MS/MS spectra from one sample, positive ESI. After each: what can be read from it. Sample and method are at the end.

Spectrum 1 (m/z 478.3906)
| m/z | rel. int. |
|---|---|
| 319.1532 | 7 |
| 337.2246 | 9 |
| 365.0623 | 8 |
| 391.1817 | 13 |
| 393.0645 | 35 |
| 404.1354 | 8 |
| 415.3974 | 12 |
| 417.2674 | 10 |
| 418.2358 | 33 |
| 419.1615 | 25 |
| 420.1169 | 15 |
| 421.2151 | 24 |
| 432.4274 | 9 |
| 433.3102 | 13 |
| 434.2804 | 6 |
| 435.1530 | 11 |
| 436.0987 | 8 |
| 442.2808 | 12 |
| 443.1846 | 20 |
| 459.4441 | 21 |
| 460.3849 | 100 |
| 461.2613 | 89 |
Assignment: Best ion formula, uncertain: C29H52NO4+. This scan alone may not settle the call. Elutes at 1818 s.

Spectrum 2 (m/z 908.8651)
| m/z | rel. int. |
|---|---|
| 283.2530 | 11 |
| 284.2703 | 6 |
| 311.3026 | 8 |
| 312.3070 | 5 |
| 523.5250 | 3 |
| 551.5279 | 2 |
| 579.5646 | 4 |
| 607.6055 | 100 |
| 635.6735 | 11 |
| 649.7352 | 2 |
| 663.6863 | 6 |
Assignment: Ion C57H114NO6+, likely [M+NH4]+ of C57H110O6; structure open. Class: Glycerolipids. Confidence 0.81. Elutes at 1827 s.
Peak assignments: 607.6055 = C40H79O3+ | 635.6735 = C43H87O2+

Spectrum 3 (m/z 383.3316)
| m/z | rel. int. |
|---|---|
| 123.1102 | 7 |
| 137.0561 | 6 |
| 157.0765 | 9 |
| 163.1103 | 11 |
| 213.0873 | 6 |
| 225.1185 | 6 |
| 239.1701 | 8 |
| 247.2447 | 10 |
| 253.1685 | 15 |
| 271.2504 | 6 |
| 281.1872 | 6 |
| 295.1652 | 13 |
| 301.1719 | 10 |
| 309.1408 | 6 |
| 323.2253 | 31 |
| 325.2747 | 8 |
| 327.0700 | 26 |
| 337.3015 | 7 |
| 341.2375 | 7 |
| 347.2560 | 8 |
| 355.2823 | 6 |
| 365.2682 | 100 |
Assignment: Best ion formula, uncertain: C27H43O+. This scan alone may not settle the call. Elutes at 1817 s.

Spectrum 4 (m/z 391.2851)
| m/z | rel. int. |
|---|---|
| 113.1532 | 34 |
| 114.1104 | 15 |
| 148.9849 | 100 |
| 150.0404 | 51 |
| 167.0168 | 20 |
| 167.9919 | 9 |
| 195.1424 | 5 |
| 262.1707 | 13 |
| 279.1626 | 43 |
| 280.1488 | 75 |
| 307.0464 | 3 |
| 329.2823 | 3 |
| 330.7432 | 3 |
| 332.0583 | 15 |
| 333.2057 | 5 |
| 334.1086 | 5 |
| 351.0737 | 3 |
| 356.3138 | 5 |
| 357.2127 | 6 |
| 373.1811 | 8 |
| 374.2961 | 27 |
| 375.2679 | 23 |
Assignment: Best ion formula, uncertain: C24H39O4+. This scan alone may not settle the call. Some main peaks are unassigned, so the spectrum may be mixed. Elutes at 1816 s.

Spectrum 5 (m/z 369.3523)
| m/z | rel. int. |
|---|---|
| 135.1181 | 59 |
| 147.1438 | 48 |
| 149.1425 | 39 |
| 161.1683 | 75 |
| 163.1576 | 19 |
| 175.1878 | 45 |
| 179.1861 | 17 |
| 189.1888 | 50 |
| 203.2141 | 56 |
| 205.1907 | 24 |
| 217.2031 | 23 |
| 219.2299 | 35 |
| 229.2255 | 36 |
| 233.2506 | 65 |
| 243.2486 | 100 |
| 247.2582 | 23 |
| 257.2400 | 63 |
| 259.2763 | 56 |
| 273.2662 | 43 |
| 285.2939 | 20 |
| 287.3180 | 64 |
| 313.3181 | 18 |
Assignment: Composition C27H45+; not identified further. This scan alone may not settle the call. Some main peaks are unassigned, so the spectrum may be mixed. Elutes at 1821 s.

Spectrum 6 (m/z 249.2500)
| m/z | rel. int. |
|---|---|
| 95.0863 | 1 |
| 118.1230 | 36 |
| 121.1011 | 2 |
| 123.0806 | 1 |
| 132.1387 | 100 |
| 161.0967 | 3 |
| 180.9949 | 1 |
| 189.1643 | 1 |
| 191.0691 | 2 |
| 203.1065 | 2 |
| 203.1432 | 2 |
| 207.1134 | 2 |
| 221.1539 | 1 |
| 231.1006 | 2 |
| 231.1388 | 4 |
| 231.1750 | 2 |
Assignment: No formula scored well. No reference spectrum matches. Elutes at 1828 s.

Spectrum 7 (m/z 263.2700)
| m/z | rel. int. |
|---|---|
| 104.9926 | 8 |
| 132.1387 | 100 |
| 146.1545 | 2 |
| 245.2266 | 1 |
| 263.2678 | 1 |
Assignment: Best ion formula, uncertain: C14H35N2O2+. Confidence 0.74. Elutes at 1834 s.
Peak assignments: 132.1387 = C7H18NO+ | 263.2678 = precursor

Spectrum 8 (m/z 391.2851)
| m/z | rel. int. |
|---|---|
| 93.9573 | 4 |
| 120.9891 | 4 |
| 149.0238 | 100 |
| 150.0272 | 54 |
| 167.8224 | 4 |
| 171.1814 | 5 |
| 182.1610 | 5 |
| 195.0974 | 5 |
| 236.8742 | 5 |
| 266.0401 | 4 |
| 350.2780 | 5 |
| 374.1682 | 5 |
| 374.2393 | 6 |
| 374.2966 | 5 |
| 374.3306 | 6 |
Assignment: Ion C24H39O4+, likely [M+H]+ of C24H38O4; structure open. Class: Benzene and substituted derivatives. Confidence 0.77. Elutes at 1815 s.
Peak assignments: 149.0238 = C8H5O3+
Chance of each structure for C24H38O4 [M+H]+: Dioctyl Phthalate, CCCCCCCCOC(=O)c1ccccc1C(=O)OCCCCCCCC, p=7% | Diisooctyl phthalate, CC(C)CCCCCOC(=O)c1ccccc1C(=O)OCCCCCC(C)C, p=5% | Di-n-2-propylpentylphthalate, CCCC(CCC)COC(=O)c1ccccc1C(=O)OCC(CCC)CCC, p=4% | something else, p=84%

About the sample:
Organism or sample type: Homo sapiens
Acquired on: LTQ Velos ETD
Run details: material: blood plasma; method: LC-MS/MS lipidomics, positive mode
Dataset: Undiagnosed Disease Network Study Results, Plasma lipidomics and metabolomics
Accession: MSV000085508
